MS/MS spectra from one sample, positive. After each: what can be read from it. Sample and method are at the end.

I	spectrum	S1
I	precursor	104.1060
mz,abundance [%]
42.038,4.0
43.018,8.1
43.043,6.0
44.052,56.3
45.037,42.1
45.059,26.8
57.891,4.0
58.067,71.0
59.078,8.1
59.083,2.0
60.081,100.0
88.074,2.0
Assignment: Composition C5H14NO+; not identified further. Another ion of the same compound would help confirm this. Some main peaks are unassigned, so the spectrum may be mixed. It comes off at 8.2 min.

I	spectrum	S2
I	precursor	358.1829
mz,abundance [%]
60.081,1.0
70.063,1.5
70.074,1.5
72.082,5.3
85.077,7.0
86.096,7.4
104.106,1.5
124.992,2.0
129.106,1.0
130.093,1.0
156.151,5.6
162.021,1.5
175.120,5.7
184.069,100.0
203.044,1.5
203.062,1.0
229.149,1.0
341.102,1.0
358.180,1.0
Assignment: Small ions: 86.096 C5H12N+, 85.077 C4H9N2+. No formula scored well. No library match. It comes off at 8.2 min.

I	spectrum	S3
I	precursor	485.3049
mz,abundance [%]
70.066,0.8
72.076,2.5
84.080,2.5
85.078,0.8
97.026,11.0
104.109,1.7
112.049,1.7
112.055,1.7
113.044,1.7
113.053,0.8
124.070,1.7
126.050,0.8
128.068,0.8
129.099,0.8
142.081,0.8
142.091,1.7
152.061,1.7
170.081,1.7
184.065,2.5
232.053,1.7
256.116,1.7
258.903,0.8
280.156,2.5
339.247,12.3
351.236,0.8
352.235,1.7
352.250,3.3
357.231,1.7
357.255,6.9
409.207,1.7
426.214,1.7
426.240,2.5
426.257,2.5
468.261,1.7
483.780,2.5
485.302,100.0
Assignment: Mass differences fit C6H10O4 to 339.247. Small ions: 84.080 C5H10N+, 70.066 C4H8N+. Often a marker: 84.080 (lysine or pipecolate immonium); isomers are possible. No formula scored well. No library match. It comes off at 8.3 min.

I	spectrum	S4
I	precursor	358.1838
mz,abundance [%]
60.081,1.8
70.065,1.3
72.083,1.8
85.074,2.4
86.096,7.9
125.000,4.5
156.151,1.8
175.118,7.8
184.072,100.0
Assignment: Small ions: 86.096 C5H12N+. Candidate ion formulas, none certain: C15H29NNaO7+ (77% of fragment height). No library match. It comes off at 8.3 min.

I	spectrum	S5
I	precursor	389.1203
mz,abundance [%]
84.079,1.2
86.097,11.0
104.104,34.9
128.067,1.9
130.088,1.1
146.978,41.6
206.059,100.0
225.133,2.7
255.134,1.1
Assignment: Tentatively Phosphocholine, C[N+](C)(C)CCOP(=O)([O-])O (C5H14NO4P, [2M+Na]+). Likely class: Organic phosphoric acids and derivatives. Another ion of the same compound would help confirm this. It comes off at 8.3 min.
Annotated peaks: 86.097: C5H12N+; 206.059: C7H13NO4P+

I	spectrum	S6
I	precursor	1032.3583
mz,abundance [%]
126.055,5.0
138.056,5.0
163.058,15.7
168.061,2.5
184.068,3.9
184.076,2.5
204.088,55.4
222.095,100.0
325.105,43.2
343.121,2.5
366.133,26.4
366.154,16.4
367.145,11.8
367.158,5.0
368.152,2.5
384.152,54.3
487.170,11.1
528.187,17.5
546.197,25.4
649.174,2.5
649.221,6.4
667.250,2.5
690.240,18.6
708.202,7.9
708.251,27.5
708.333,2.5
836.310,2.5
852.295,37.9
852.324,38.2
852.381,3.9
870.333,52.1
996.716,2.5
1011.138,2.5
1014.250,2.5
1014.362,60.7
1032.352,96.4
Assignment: Ion formula probably C38H66NO31+. It comes off at 8.3 min.
Annotated peaks: 126.055: C6H8NO2+; 163.058: C6H11O5+; 325.105: C19H17O5+; 366.133: C21H20NO5+; 366.154: C18H24NO7+; 367.145: C29H19+; 384.152: C14H26NO11+; 649.221: C24H41O20+; 690.240: C26H44NO20+; 708.202: C21H42NO25+; 708.251: C26H46NO21+; 852.295: C32H54NO25+; 1032.352: C38H66NO31+ (precursor)

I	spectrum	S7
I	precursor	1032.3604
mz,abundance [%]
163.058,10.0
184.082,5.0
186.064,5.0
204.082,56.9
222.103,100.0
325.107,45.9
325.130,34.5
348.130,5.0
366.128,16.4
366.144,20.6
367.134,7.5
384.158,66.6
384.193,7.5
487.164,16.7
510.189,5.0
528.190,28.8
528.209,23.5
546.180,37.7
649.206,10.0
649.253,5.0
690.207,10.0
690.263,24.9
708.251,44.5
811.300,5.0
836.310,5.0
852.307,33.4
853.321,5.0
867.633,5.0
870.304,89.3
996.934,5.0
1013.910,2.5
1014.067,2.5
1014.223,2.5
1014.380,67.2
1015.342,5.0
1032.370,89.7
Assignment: Mass differences fit C6H10O5 to 870.304, C12H20O10 to 708.251. No formula scored well. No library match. It comes off at 8.4 min.

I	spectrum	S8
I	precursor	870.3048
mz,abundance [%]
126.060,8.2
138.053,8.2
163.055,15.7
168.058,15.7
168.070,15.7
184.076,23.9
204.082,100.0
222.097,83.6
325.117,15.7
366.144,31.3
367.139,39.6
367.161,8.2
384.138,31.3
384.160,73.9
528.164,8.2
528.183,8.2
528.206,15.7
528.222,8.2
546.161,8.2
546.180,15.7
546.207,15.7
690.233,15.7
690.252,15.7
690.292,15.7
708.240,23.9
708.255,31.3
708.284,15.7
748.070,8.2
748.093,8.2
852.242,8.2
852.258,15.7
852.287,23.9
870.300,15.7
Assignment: Likely formula C32H55NO26 ([M+H]+, ion C32H56NO26+). Likely class: Organooxygen compounds. It comes off at 8.4 min.
Structure candidates for C32H55NO26 [M+H]+, most likely first: CC(=O)NC1C(OC2C(OC3C(OC4C(O)C(O)OC(COC5OC(CO)C(O)C(O)C5O)C4O)OC(CO)C(O)C3O)OC(CO)C(O)C2O)OC(CO)C(O)C1O, p=0.04; CC(=O)NC1C(OC2C(OC3C(OC4C(O)OC(CO)C(O)C4O)OC(CO)C(O)C3O)OC(CO)C(O)C2OC2OC(CO)C(O)C(O)C2O)OC(CO)C(O)C1O, p=0.04; CC(=O)NC1C(OC2C(O)C(CO)OC(OC3C(CO)OC(O)C(O)C3O)C2O)OC(COC2OC(CO)C(OC3OC(CO)C(O)C(O)C3O)C(O)C2O)C(O)C1O, p=0.03; something else, p=0.89
Annotated peaks: 163.055: C13H7+; 184.076: C12H10NO+; 222.097: C8H16NO6+; 367.139: C18H23O8+; 367.161: C15H27O10+; 384.138: C28H18NO+; 384.160: C25H22NO3+; 690.233: C22H44NO23+; 690.292: C31H48NO16+; 708.240: C22H46NO24+; 708.255: C26H46NO21+; 870.300: C32H56NO26+ (precursor)

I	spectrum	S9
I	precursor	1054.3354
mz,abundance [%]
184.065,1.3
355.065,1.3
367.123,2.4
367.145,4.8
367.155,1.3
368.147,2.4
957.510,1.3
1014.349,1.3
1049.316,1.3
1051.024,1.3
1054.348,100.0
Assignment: Ion formula probably C38H65NNaO31+. Another ion of the same compound would help confirm this. It comes off at 8.4 min.

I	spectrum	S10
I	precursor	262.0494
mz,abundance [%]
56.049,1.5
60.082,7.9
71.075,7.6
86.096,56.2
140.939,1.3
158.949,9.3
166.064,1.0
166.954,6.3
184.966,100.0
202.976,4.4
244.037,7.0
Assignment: Small ions: 60.082 C3H10N+. Candidate ion formulas, none certain: C8H12N3O5S+ (74% of fragment height). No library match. It comes off at 8.5 min.

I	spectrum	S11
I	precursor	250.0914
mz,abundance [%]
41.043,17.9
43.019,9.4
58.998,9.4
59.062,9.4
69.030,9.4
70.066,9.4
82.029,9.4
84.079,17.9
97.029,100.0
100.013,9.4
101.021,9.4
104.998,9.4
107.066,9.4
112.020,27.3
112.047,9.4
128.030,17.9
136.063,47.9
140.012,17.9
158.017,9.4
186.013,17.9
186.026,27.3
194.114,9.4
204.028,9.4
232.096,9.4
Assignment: [M+H-H2O]+ of C10H13N5O4; probably Adenosine, Nc1ncnc2c1ncn2C1OC(CO)C(O)C1O or a near isomer. This scan alone may not settle the call. It comes off at 8.5 min.
Structure candidates for C10H13N5O4 [M+H-H2O]+, most likely first: Adenosine, Nc1ncnc2c1ncn2C1OC(CO)C(O)C1O, p=0.15; something else, p=0.85
Annotated peaks: 43.019: C2H3O+; 70.066: C4H8N+; 82.029: C4H4NO+; 97.029: C5H5O2+

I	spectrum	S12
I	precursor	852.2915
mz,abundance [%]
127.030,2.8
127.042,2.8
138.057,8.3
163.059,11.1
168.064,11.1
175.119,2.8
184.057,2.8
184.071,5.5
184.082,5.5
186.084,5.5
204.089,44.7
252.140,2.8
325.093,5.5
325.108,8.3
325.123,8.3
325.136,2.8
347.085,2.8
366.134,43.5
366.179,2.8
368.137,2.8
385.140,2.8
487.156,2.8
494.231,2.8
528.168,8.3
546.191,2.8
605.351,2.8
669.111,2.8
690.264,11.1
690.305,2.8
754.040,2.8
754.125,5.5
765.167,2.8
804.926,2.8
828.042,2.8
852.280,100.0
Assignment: Ion formula probably C32H54NO25+. It comes off at 8.6 min.
Annotated peaks: 163.059: C6H11O5+; 184.082: C5H14NO6+; 325.093: C15H17O8+; 325.108: C19H17O5+; 325.123: C23H17O2+; 366.134: C21H20NO5+; 385.140: C25H21O4+

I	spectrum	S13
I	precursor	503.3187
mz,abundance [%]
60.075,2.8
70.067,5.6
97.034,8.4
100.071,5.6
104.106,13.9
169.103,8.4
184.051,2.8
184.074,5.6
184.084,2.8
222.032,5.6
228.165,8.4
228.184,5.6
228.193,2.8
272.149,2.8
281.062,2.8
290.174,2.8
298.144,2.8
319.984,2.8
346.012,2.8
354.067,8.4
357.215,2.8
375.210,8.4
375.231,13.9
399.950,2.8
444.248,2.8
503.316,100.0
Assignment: Mass differences fit C3H9N to 444.248. Small ions: 104.106 C5H14NO+. Often a marker: 104.106 (choline); isomers are possible. No formula scored well. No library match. It comes off at 8.6 min.

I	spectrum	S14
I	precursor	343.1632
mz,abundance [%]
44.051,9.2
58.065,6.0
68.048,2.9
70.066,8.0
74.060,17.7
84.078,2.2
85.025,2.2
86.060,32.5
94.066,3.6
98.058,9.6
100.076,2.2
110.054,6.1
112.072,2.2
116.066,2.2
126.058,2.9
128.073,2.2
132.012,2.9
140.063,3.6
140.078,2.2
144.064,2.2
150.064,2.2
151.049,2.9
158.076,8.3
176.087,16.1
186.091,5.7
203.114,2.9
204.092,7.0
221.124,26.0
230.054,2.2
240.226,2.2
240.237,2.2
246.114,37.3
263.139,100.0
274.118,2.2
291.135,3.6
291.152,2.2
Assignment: Small ions: 86.060 C4H8NO+, 74.060 C3H8NO+, 70.066 C4H8N+, 58.065 C3H8N+. No formula scored well. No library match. It comes off at 8.9 min.

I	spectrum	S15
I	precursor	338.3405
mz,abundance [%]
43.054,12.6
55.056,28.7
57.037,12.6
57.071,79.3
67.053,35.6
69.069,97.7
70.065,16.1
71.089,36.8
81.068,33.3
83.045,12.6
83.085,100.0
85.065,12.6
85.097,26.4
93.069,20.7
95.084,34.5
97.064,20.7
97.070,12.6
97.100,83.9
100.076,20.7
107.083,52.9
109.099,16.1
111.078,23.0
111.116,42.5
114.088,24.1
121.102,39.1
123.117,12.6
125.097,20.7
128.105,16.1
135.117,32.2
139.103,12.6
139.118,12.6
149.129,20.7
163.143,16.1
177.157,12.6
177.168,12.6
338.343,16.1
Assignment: Likely the lipid FA 22:1 amide (C22H43NO, [M+H]+). It comes off at 9.6 min.
Annotated peaks: 43.054: C3H7+; 57.071: C4H9+; 67.053: C5H7+; 69.069: C5H9+; 70.065: C4H8N+; 83.085: C6H11+; 85.065: C5H9O+; 93.069: C7H9+; 97.064: C6H9O+; 97.100: C7H13+; 100.076: C5H10NO+; 111.116: C8H15+; 121.102: C9H13+; 123.117: C9H15+; 135.117: C10H15+; 338.343: C22H44NO+ (precursor)

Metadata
Organism or sample type: Homo sapiens
Mass spectrometer: ABI Sciex 6600 TripleTOF
Material: Cultured cells
Genotype: circLARP2 knockout
Strain: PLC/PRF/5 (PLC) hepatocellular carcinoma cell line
Sample: chromatography: HILIC; ACQUITY UPLC BEH Amide (100 x 2.1mm,1.7um)
Data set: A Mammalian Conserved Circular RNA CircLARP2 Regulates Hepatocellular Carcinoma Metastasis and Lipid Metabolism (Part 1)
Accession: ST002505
